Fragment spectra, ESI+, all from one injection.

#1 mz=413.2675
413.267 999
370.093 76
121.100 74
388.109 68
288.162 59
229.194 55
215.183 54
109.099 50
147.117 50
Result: Ion C24H38NaO4+, likely [M+Na]+ of C24H38O4; structure open. A better scan would help confirm this. Estimated probability 0.75. Elutes at 5.5 min.
Fragment ions: 413.267: C24H38NaO4+ (precursor); 215.183: C16H23+
Chance of each structure for C24H38O4 [M+Na]+: Apocholic acid, CC(CCC(=O)O)C1CCC2=C3CCC4CC(O)CCC4(C)C3CC(O)C21C: 0.18; 3alpha,7alpha-Dihydroxy-5beta-chol-16-en-24-oic Acid, CC(CCC(=O)O)C1=CCC2C3C(O)CC4CC(O)CCC4(C)C3CCC12C: 0.04; 3alpha,12beta-Dihydroxy-5beta-chol-6-en-24-oic Acid, CC(CCC(=O)O)C1CCC2C3C=CC4CC(O)CCC4(C)C3CC(O)C12C: 0.03; not listed: 0.75

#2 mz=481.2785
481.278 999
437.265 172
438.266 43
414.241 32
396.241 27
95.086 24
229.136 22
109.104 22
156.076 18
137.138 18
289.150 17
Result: Ion formula C24H42NaO8+; adduct and structure open. This ion alone may not settle the call. Elutes at 5.5 min.

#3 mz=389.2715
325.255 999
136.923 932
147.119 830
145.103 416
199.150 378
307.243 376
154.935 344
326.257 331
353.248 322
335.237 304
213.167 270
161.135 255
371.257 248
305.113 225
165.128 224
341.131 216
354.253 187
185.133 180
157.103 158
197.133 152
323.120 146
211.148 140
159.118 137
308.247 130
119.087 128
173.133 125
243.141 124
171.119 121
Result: [M+H]+ of C24H36O4; best candidate, uncertain: 3,12-Diketocholanic acid, CC(CCC(=O)O)C1CCC2C3CCC4CC(=O)CCC4(C)C3CC(=O)C12C. Class: Steroids and steroid derivatives. Estimated probability 0.65. Elutes at 5.7 min.
Fragment ions: 353.248: C24H33O2+ (loss of 2 H2O); 325.255: C23H33O+ (loss of CH2O2 + H2O); 307.243: C23H31+ (loss of CH6O4); 243.141: C16H19O2+; 213.167: C16H21+; 199.150: C15H19+; 197.133: C15H17+; 185.133: C14H17+; 173.133: C13H17+; 171.119: C13H15+; 165.128: C11H17O+; 161.135: C12H17+; 159.118: C12H15+; 157.103: C12H13+; 147.119: C11H15+; 145.103: C11H13+; 119.087: C9H11+
Chance of each structure for C24H36O4 [M+H]+: 3,12-Diketocholanic acid, CC(CCC(=O)O)C1CCC2C3CCC4CC(=O)CCC4(C)C3CC(=O)C12C: 0.65; 7,12-Dioxo-5beta-cholan-24-oic acid, CC(CCC(=O)O)C1CCC2C3C(=O)CC4CCCCC4(C)C3CC(=O)C12C: 0.03; not listed: 0.32

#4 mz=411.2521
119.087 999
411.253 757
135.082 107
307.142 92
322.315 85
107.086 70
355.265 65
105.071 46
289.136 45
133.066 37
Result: [M+Na]+ of C24H36O4; best candidate, uncertain: 3,12-Diketocholanic acid, CC(CCC(=O)O)C1CCC2C3CCC4CC(=O)CCC4(C)C3CC(=O)C12C. A better scan would help confirm this. Estimated probability 0.52. Elutes at 5.7 min.
Fragment ions: 411.253: C24H36NaO4+ (precursor); 135.082: C9H11O+; 119.087: C9H11+; 107.086: C8H11+; 105.071: C8H9+
Chance of each structure for C24H36O4 [M+Na]+: 3,12-Diketocholanic acid, CC(CCC(=O)O)C1CCC2C3CCC4CC(=O)CCC4(C)C3CC(=O)C12C: 0.52; 3,7-Diketocholanic acid, CC(CCC(=O)O)C1CCC2C3C(=O)CC4CC(=O)CCC4(C)C3CCC12C: 0.09; 3,6-Diketocholanic acid, CC(CCC(=O)O)C1CCC2C3CC(=O)C4CC(=O)CCC4(C)C3CCC12C: 0.07; not listed: 0.32

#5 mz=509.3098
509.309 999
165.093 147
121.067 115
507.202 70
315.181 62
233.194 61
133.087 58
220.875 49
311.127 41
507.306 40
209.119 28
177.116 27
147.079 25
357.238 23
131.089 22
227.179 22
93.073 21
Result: Ion C26H46NaO8+, likely [M+Na]+ of C26H46O8; structure open. This ion alone may not settle the call. Estimated probability 0.80. Elutes at 6.0 min.
Fragment ions: 233.194: C16H25O+; 209.119: C12H17O3+; 165.093: C10H13O2+; 147.079: C8H12NaO+; 133.087: C6H13O3+; 121.067: C8H9O+

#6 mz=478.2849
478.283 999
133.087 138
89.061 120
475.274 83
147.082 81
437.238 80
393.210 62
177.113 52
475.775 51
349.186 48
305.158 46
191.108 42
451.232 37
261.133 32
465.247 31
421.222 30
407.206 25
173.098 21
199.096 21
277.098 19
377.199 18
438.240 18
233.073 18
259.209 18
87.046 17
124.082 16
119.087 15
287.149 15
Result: Ion formula probably C26H40NO7+. The call may need more than this one scan. Estimated probability 0.53. Elutes at 6.1 min.
Fragment ions: 393.210: C25H29O4+ (loss of CH11NO3); 377.199: C21H29O6+; 349.186: C23H25O3+; 259.209: C18H27O+; 191.108: C12H15O2+; 173.098: C12H13O+; 147.082: C10H11O+; 119.087: C9H11+; 87.046: C4H7O2+
Chance of each structure for C26H39NO7 [M+H]+: CC(=O)OC(C)C=CC(=O)NC1CC(C)C(CC=C(C)C=CC2OCCC3(CO3)C2O)OC1C: 0.19; not listed: 0.81

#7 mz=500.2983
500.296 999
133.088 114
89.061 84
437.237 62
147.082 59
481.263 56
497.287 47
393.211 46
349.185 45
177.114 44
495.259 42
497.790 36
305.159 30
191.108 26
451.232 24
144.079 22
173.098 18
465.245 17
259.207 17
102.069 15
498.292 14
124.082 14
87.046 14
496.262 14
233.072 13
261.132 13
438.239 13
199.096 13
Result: Small ions: 89.061 C4H9O2+, 87.046 C4H7O2+. Formula: undetermined. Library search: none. Elutes at 6.1 min.

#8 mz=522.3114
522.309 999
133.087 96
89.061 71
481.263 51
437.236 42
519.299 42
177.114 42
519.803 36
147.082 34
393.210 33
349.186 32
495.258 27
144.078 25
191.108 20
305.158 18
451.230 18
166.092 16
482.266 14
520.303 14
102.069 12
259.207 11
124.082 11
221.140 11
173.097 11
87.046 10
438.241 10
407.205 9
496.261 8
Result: Small ions: 89.061 C4H9O2+, 87.046 C4H7O2+. Formula: undetermined. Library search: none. Elutes at 6.1 min.

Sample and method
Sample origin: Homo sapiens
Mass spectrometer: maXis
Preparation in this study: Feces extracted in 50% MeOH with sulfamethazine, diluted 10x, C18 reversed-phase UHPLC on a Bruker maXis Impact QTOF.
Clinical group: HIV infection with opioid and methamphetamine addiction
Extract: 50% methanol
Treatment: no buffer
Method: C18 RP-UHPLC, Bruker maXis Impact
Material: feces
Study: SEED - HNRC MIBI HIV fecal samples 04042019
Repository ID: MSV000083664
